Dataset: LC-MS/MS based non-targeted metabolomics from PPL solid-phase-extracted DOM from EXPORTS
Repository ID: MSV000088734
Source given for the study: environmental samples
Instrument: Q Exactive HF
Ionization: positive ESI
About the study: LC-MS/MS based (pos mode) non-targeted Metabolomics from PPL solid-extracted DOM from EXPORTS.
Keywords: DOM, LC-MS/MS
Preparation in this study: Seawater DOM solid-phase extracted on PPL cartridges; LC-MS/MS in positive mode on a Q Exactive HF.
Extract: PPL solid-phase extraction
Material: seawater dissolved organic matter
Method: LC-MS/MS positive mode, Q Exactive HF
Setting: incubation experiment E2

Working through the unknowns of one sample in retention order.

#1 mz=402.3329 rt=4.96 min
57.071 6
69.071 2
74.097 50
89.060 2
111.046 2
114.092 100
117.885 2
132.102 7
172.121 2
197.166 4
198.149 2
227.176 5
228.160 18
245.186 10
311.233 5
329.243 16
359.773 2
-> Best ion formula, uncertain: C21H44N3O4+. Confidence 0.60.
Peak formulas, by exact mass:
- 57.071 C4H9+
- 74.097 C4H12N+
- 114.092 C6H12NO+
- 132.102 C6H14NO2+
- 197.166 C11H21N2O+
- 227.176 C12H23N2O2+ (loss of C9H21NO2)
- 228.160 C12H22NO3+ (loss of C9H22N2O)

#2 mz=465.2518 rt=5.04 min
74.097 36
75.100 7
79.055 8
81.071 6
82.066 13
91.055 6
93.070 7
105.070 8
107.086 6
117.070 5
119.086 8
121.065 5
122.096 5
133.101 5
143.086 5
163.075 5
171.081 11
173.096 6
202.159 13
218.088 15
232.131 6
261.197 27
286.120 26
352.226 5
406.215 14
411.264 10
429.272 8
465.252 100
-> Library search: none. No formula scored well. By mass alone: 173.096 C12H13O+, 171.081 C12H11O+, 143.086 C11H11+, 133.101 C10H13+, 121.065 C8H9O+, 119.086 C9H11+, 117.070 C9H9+, 107.086 C8H11+, 105.070 C8H9+, 93.070 C7H9+, 91.055 C7H7+, 82.066 C5H8N+, 81.071 C6H9+, 74.097 C4H12N+. Often a marker: 91.055 (benzyl or tropylium); isomers are possible.

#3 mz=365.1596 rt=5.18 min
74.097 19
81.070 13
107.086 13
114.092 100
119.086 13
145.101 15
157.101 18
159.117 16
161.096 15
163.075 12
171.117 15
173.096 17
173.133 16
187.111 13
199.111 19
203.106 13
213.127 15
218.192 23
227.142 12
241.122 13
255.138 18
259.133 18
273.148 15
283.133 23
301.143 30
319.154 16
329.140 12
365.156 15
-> Ion C19H25O7+, likely [M+H]+ of C19H24O7; structure open. Confidence 0.92.
Peak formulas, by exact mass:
- 81.070 C6H9+
- 107.086 C8H11+
- 119.086 C9H11+
- 145.101 C11H13+
- 157.101 C12H13+
- 159.117 C12H15+
- 161.096 C11H13O+
- 163.075 C10H11O2+
- 171.117 C13H15+ (loss of C6H10O7)
- 173.096 C12H13O+ (loss of C7H12O6)
- 173.133 C13H17+ (loss of C6H8O7)
- 187.111 C13H15O+ (loss of C6H10O6)
- 203.106 C13H15O2+ (loss of C6H10O5)
- 213.127 C15H17O+ (loss of C4H8O6)
- 241.122 C16H17O2+ (loss of C3H8O5)
- 255.138 C17H19O2+ (loss of C2H6O5)
- 259.133 C16H19O3+ (loss of C3H6O4)
- 273.148 C17H21O3+ (loss of C2H4O4)
- 283.133 C18H19O3+ (loss of CH6O4)
- 301.143 C18H21O4+ (loss of CH2O2 + H2O)
- 329.140 C19H21O5+ (loss of 2 H2O)

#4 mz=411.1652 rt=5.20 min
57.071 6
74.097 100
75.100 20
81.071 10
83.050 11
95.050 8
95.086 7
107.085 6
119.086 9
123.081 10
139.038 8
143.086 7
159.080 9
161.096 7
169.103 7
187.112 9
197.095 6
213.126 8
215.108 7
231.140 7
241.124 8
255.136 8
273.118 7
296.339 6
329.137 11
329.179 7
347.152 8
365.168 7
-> The ion is C20H27O9+. A better scan would help confirm this. Some main peaks are unassigned, so the spectrum may be mixed.

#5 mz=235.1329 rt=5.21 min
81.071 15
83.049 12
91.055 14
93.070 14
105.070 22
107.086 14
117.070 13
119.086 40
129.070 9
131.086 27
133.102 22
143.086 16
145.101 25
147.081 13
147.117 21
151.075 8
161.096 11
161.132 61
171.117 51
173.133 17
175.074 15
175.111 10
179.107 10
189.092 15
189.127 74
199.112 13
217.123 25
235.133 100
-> Ion C14H19O3+, likely [M+H]+ of C14H18O3; structure open. Confidence 0.87.
Peak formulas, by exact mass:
- 81.071 C6H9+ (loss of C8H10O3)
- 83.049 C5H7O+ (loss of C9H12O2)
- 91.055 C7H7+ (loss of C7H12O3)
- 93.070 C7H9+ (loss of C7H10O3)
- 105.070 C8H9+ (loss of C6H10O3)
- 107.086 C8H11+ (loss of C6H8O3)
- 117.070 C9H9+ (loss of C5H10O3)
- 119.086 C9H11+ (loss of C5H8O3)
- 129.070 C10H9+ (loss of C4H10O3)
- 131.086 C10H11+ (loss of C4H8O3)
- 133.102 C10H13+ (loss of C4H6O3)
- 143.086 C11H11+ (loss of C3H8O3)
- 145.101 C11H13+ (loss of C3H6O3)
- 147.081 C10H11O+ (loss of C4H8O2)
- 147.117 C11H15+ (loss of C3H4O3)
- 151.075 C9H11O2+ (loss of C5H8O)
- 161.096 C11H13O+ (loss of C3H6O2)
- 161.132 C12H17+ (loss of C2H2O3)
- 171.117 C13H15+ (loss of CH2O2 + H2O)
- 173.133 C13H17+ (loss of CH2O3)
- 175.111 C12H15O+ (loss of C2H4O2)
- 179.107 C11H15O2+ (loss of C3H4O)
- 189.092 C12H13O2+ (loss of C2H6O)
- 189.127 C13H17O+ (loss of CH2O2)
- 199.112 C14H15O+ (loss of 2 H2O)
- 217.123 C14H17O2+ (loss of H2O)
- 235.133 precursor

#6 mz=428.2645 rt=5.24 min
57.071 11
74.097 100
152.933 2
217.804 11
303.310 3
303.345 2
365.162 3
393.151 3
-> Best ion formula, uncertain: C22H38NO7+. Confidence 0.83.
Peak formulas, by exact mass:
- 57.071 C4H9+
- 74.097 C4H12N+

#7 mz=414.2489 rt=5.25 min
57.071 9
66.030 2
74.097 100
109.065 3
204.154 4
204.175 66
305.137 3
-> Best ion formula, uncertain: C21H36NO7+. A better scan would help confirm this. Confidence 0.89.
Peak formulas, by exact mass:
- 57.071 C4H9+
- 74.097 C4H12N+
- 204.175 C14H22N+

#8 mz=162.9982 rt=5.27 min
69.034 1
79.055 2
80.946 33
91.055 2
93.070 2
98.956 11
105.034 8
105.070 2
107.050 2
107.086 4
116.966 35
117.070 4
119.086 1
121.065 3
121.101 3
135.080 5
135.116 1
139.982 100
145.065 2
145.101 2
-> Likely inorganic or metal-containing ion. A better scan would help confirm this. Confidence 0.78.

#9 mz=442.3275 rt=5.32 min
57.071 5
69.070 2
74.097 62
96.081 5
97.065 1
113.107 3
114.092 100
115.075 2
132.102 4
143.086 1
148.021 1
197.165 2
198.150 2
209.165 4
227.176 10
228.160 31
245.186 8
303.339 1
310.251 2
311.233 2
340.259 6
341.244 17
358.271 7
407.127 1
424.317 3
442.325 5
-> Best ion formula, uncertain: C23H44N3O5+. Confidence 0.63.
Peak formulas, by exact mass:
- 57.071 C4H9+
- 74.097 C4H12N+
- 96.081 C6H10N+
- 114.092 C6H12NO+
- 132.102 C6H14NO2+
- 209.165 C12H21N2O+
- 227.176 C12H23N2O2+
- 228.160 C12H22NO3+
- 341.244 C18H33N2O4+ (loss of C5H11NO)
- 358.271 C18H36N3O4+ (loss of C5H8O)
- 442.325 precursor

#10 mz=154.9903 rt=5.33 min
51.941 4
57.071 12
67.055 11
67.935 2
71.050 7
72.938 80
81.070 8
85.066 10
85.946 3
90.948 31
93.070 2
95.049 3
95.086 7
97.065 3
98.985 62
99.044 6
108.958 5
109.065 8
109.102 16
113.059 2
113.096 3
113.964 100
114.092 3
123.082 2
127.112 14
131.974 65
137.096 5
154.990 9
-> Likely inorganic or metal-containing ion. Confidence 0.80.

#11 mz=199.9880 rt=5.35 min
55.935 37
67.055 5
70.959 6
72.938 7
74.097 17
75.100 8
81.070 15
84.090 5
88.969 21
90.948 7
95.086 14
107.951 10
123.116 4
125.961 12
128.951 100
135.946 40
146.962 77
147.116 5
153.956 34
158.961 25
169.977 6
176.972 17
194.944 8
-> Likely inorganic or metal-containing ion. Confidence 0.80.

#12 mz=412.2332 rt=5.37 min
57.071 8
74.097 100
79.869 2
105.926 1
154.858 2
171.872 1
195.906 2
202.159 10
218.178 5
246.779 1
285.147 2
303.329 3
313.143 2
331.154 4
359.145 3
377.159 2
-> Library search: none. Candidate ion formulas, none certain: C21H34NO7+, score 0.55. Under C21H34NO7+: peaks explained: 202.159 C14H20N+, 57.071 C4H9+.

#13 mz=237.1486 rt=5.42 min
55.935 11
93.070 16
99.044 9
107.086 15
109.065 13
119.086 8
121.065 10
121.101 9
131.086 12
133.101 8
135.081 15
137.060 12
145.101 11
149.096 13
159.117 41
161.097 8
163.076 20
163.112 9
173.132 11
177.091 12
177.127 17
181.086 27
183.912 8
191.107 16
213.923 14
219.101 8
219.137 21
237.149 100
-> Ion C14H21O3+, likely [M+H]+ of C14H20O3; structure open. Confidence 0.88.
Peak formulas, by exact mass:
- 93.070 C7H9+ (loss of C7H12O3)
- 99.044 C5H7O2+ (loss of C9H14O)
- 107.086 C8H11+ (loss of C6H10O3)
- 109.065 C7H9O+ (loss of C7H12O2)
- 119.086 C9H11+ (loss of C5H10O3)
- 121.065 C8H9O+ (loss of C6H12O2)
- 121.101 C9H13+ (loss of C5H8O3)
- 131.086 C10H11+ (loss of C4H10O3)
- 133.101 C10H13+ (loss of C4H8O3)
- 135.081 C9H11O+ (loss of C5H10O2)
- 137.060 C8H9O2+ (loss of C6H12O)
- 145.101 C11H13+ (loss of C3H8O3)
- 149.096 C10H13O+ (loss of C4H8O2)
- 159.117 C12H15+ (loss of C2H6O3)
- 161.097 C11H13O+ (loss of C3H8O2)
- 163.076 C10H11O2+ (loss of C4H10O)
- 163.112 C11H15O+ (loss of C3H6O2)
- 173.132 C13H17+ (loss of CH2O2 + H2O)
- 177.091 C11H13O2+ (loss of C3H8O)
- 177.127 C12H17O+ (loss of C2H4O2)
- 181.086 C10H13O3+ (loss of C4H8)
- 191.107 C12H15O2+ (loss of C2H6O)
- 237.149 precursor

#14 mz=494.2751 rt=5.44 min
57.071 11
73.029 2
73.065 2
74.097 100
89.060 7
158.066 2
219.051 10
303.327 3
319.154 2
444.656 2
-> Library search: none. Candidate ion formulas, none certain: C26H40NO8+, score 0.70. Under C26H40NO8+: fragment formulas: 219.051 C8H11O7+, 89.060 C4H9O2+, 57.071 C4H9+.

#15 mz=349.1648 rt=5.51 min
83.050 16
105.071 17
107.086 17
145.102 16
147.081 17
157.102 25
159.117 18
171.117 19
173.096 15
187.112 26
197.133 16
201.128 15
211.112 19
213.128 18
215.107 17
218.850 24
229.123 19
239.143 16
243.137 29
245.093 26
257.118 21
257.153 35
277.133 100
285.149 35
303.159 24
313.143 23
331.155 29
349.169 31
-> Ion C19H25O6+, likely [M+H]+ of C19H24O6; structure open. Confidence 0.84.
Peak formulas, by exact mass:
- 83.050 C5H7O+
- 105.071 C8H9+
- 107.086 C8H11+
- 145.102 C11H13+
- 147.081 C10H11O+
- 157.102 C12H13+ (loss of C7H12O6)
- 159.117 C12H15+ (loss of C7H10O6)
- 171.117 C13H15+ (loss of C6H10O6)
- 173.096 C12H13O+ (loss of C7H12O5)
- 187.112 C13H15O+ (loss of C6H10O5)
- 197.133 C15H17+ (loss of C4H8O6)
- 201.128 C14H17O+ (loss of C5H8O5)
- 211.112 C15H15O+ (loss of C4H10O5)
- 213.128 C15H17O+ (loss of C4H8O5)
- 215.107 C14H15O2+ (loss of C5H10O4)
- 229.123 C15H17O2+ (loss of C4H8O4)
- 257.118 C16H17O3+ (loss of C3H8O3)
- 257.153 C17H21O2+ (loss of C2H4O4)
- 285.149 C18H21O3+ (loss of CH2O2 + H2O)
- 303.159 C18H23O4+ (loss of CH2O2)
- 331.155 C19H23O5+ (loss of H2O)
- 349.169 precursor

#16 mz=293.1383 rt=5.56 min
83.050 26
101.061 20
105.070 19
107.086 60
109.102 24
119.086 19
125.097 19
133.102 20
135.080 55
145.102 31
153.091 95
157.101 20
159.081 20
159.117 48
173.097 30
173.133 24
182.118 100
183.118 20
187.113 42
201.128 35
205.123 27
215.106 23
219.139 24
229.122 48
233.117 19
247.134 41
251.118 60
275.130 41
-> Ion C16H21O5+, likely [M+H]+ of C16H20O5; structure open. Confidence 0.82.
Peak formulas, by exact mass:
- 83.050 C5H7O+
- 101.061 C5H9O2+ (loss of C11H12O3)
- 105.070 C8H9+ (loss of C8H12O5)
- 107.086 C8H11+ (loss of C8H10O5)
- 109.102 C8H13+ (loss of C8H8O5)
- 119.086 C9H11+ (loss of C7H10O5)
- 125.097 C8H13O+ (loss of C8H8O4)
- 133.102 C10H13+ (loss of C6H8O5)
- 135.080 C9H11O+ (loss of C7H10O4)
- 145.102 C11H13+ (loss of C5H8O5)
- 153.091 C9H13O2+ (loss of C7H8O3)
- 157.101 C12H13+ (loss of C4H8O5)
- 159.081 C11H11O+ (loss of C5H10O4)
- 159.117 C12H15+ (loss of C4H6O5)
- 173.097 C12H13O+ (loss of C4H8O4)
- 173.133 C13H17+ (loss of C3H4O5)
- 183.118 C14H15+ (loss of C2H6O5)
- 187.113 C13H15O+ (loss of C3H6O4)
- 201.128 C14H17O+ (loss of C2H4O4)
- 205.123 C13H17O2+ (loss of C3H4O3)
- 215.106 C14H15O2+ (loss of C2H6O3)
- 219.139 C14H19O2+ (loss of C2H2O3)
- 229.122 C15H17O2+ (loss of CH2O2 + H2O)
- 233.117 C14H17O3+ (loss of C2H4O2)
- 247.134 C15H19O3+ (loss of CH2O2)

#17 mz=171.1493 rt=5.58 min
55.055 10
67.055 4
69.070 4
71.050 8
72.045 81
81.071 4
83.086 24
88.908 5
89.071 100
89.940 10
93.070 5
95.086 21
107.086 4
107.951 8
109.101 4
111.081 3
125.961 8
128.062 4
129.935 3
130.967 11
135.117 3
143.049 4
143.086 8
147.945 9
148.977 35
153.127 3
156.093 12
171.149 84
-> Ion C9H19N2O+, likely [M+H]+ of C9H18N2O; structure open. Confidence 0.86.
Peak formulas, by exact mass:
- 55.055 C4H7+ (loss of C5H12N2O)
- 69.070 C5H9+ (loss of C4H10N2O)
- 71.050 C4H7O+ (loss of C5H12N2)
- 72.045 C3H6NO+ (loss of C6H13N)
- 83.086 C6H11+ (loss of C3H8N2O)
- 89.071 C3H9N2O+ (loss of C6H10)
- 93.070 C7H9+ (loss of C2H10N2O)
- 95.086 C7H11+ (loss of C2H8N2O)
- 107.086 C8H11+ (loss of CH8N2O)
- 109.101 C8H13+ (loss of CH6N2O)
- 171.149 precursor
Structure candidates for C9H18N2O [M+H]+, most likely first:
- 3-Cyclohexyl-1,1-dimethylurea, CN(C)C(=O)NC1CCCCC1 48%
- something else 52%

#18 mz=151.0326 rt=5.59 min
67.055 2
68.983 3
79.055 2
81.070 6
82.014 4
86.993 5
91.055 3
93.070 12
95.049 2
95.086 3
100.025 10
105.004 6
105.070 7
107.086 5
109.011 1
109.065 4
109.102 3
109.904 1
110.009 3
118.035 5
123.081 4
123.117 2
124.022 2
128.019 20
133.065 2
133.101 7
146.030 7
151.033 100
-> Best ion formula, uncertain: C7H7N2S+. This spectrum alone may not be enough to confirm it.

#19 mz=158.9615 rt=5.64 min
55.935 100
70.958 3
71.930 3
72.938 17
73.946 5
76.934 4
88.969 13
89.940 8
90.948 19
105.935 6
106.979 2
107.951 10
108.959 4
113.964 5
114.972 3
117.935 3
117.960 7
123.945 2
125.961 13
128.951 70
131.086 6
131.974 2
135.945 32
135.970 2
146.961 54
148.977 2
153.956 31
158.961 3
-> Likely inorganic or metal-containing ion. Confidence 0.80.
